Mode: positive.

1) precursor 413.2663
396.409 → 7,
395.488 → 60,
371.457 → 8,
357.372 → 13,
355.404 → 4,
335.399 → 2,
301.904 → 7,
301.213 → 100 C18H30NaO2+ (C6H8O2 lost),
287.313 → 3,
269.319 → 3,
267.332 → 4,
245.246 → 6 C15H33O2+ (C9H5NaO2 lost),
189.079 → 3,
171.078 → 5 C10H12NaO+
ID: Tentative composition C24H38NaO4+. Observed at 33.9 min.

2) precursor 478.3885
460.421 → 60,
397.186 → 23,
379.334 → 26 C28H43+ (CH9NO4 lost),
163.147 → 31 C12H19+,
144.165 → 30,
128.940 → 23,
123.117 → 92 C9H15+,
111.117 → 48 C8H15+,
110.105 → 29,
109.102 → 77 C8H13+,
97.101 → 57 C7H13+,
95.086 → 100 C7H11+,
92.037 → 22
ID: Tentative composition C29H52NO4+. Observed at 33.9 min.

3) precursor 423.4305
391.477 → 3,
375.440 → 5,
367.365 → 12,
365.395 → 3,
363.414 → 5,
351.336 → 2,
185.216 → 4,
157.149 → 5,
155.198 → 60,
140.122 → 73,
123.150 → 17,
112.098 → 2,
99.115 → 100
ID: Tentative composition C27H55N2O+. A better scan would help confirm this. Much of the strong signal is not assigned to this ion. Observed at 34.0 min.

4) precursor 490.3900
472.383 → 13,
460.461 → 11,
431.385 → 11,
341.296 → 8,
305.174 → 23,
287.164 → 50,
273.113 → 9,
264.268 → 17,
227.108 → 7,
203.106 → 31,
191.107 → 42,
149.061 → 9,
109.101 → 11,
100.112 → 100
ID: Ranked ion formulas (unconfirmed): C30H52NO4+, score 0.91. If right, neutral C30H51NO4, [M+H]+. If C30H52NO4+: main product ions: 305.174 C18H25O4+, 264.268 C18H34N+, 227.108 C15H15O2+, 203.106 C13H15O2+, 191.107 C12H15O2+, 109.101 C8H13+, 100.112 C6H14N+. Observed at 34.1 min.

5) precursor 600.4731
533.934 → 9,
460.410 → 15,
414.304 → 10,
399.479 → 8,
376.257 → 12,
333.878 → 10,
264.268 → 100 C18H34N+,
142.942 → 9,
140.143 → 32 C9H18N+,
133.086 → 28,
125.846 → 10,
123.116 → 16 C9H15+,
101.059 → 15 C5H9O2+,
100.112 → 17 C6H14N+
ID: Tentatively the lipid CerP 34:1;O2 (C34H68NO6P, [M+H-H2O]+). Observed at 34.1 min.

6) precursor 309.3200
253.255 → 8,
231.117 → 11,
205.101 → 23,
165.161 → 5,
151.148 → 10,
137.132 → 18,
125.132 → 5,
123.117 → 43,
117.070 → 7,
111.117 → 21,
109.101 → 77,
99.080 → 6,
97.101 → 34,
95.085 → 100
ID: Small ions: 109.101 C8H13+, 97.101 C7H13+, 95.085 C7H11+. Observed at 34.4 min.

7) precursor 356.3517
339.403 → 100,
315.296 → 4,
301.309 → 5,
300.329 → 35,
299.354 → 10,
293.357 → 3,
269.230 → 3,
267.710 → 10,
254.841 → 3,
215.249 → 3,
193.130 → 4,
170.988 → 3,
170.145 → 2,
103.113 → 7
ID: Ion formula C22H46NO2+; adduct and structure open. Much of the strong signal is not assigned to this ion. Observed at 34.5 min.

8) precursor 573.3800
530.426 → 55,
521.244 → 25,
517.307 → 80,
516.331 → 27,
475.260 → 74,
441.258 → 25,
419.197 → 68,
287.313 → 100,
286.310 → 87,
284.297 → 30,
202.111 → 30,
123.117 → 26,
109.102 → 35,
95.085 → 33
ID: Small ions: 123.117 C9H15+, 109.102 C8H13+, 95.085 C7H11+. Observed at 34.5 min.

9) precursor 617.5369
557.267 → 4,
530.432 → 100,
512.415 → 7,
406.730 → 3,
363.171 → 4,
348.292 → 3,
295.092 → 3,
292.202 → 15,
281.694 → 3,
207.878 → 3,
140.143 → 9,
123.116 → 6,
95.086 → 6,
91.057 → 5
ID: Small ions: 140.143 C9H18N+, 123.116 C9H15+, 95.086 C7H11+. Observed at 34.5 min.

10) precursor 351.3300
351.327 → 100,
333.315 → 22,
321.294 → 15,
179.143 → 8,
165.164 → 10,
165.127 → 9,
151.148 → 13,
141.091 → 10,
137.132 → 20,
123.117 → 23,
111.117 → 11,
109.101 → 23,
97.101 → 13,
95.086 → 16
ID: Small ions: 151.148 C11H19+, 137.132 C10H17+, 123.117 C9H15+, 111.117 C8H15+, 109.101 C8H13+, 97.101 C7H13+, 95.086 C7H11+. Observed at 34.5 min.

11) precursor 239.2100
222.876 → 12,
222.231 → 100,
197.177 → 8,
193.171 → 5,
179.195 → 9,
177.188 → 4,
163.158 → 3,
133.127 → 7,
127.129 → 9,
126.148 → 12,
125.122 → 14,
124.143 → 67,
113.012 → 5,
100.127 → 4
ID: Ion formula C14H27N2O+; adduct and structure open. A better scan would help confirm this. Much of the strong signal is not assigned to this ion. Observed at 34.6 min.

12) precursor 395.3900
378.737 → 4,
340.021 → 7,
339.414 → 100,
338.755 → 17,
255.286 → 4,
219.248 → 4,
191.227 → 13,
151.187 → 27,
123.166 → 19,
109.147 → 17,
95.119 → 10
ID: Ion formula C26H51O2+; adduct and structure open. A better scan would help confirm this. Much of the strong signal is not assigned to this ion. Observed at 34.7 min.

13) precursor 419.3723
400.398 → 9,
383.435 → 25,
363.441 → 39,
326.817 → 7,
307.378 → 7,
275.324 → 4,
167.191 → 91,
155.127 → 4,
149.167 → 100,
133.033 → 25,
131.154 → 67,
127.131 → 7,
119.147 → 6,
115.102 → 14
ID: Tentative composition C24H51O5+. A better scan would help confirm this. Much of the strong signal is not assigned to this ion. Observed at 34.7 min.

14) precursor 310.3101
310.311 → 100 C20H40NO+ precursor,
293.284 → 1 C20H37O+ (NH3 lost),
275.273 → 1 C20H35+ (H2O + NH3 lost),
255.253 → 2,
241.236 → 2,
227.220 → 2,
226.218 → 1 C14H28NO+ (C6H12 lost),
199.188 → 1,
198.184 → 1 C12H24NO+ (C8H16 lost),
125.132 → 1 C9H17+ (C11H23NO lost),
111.116 → 1 C8H15+ (C12H25NO lost),
109.101 → 1 C8H13+,
97.101 → 2 C7H13+,
95.086 → 2 C7H11+
ID: C20H40NO+; most likely C20H39NO as [M+H]+. No structure assigned. Observed at 34.8 min.

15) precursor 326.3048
308.305 → 9,
298.310 → 5 C19H40NO+ (CO lost),
294.278 → 5 C19H36NO+ (CH4O lost),
284.295 → 100 C18H38NO+ (C2H2O lost),
282.316 → 7 C19H40N+ (CO2 lost),
268.263 → 59 C17H34NO+ (C3H6O lost),
256.264 → 4 C16H34NO+ (C4H6O lost),
228.232 → 17 C14H30NO+ (C6H10O lost),
140.107 → 9 C8H14NO+ (C12H26O lost),
123.117 → 9 C9H15+,
111.117 → 12 C8H15+,
109.101 → 15 C8H13+,
97.101 → 25 C7H13+,
95.086 → 20 C7H11+
ID: C20H40NO2+; most likely C20H39NO2 as [M+H]+. No structure assigned. Observed at 34.9 min.

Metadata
Species: Homo sapiens
MS platform: LTQ Orbitrap Velos
Method: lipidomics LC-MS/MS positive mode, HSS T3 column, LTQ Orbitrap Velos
Time: 48 h
Material: primary human airway epithelial cells
Treatment: mock infection
Title: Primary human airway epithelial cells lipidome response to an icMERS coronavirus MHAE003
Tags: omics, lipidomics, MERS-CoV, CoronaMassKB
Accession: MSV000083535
